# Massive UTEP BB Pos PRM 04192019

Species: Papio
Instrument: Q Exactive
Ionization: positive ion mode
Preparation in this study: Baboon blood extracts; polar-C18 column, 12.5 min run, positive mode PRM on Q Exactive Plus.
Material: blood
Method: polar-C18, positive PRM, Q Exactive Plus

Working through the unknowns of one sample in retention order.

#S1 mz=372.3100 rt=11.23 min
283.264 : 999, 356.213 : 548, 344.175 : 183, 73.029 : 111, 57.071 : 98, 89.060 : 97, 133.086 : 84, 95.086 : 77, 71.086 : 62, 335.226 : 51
Best ion formula, uncertain: C21H42NO4+. The call may need more than this one scan. Estimated probability 0.60.
Peak assignments: m/z 57.071 C4H9+; m/z 71.086 C5H11+; m/z 73.029 C3H5O2+; m/z 95.086 C7H11+; m/z 283.264 C18H35O2+ (C3H7NO2 lost)

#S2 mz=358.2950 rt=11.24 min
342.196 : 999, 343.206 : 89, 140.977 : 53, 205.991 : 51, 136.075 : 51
Best ion formula, uncertain: C20H40NO4+. This ion alone may not settle the call.

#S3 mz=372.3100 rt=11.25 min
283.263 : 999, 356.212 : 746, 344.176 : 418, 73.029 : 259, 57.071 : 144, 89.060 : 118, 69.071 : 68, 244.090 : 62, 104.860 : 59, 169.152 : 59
Best ion formula, uncertain: C21H42NO4+. The call may need more than this one scan. Estimated probability 0.69.
Peak assignments: m/z 57.071 C4H9+; m/z 69.071 C5H9+; m/z 73.029 C3H5O2+; m/z 283.263 C18H35O2+ (C3H7NO2 lost)
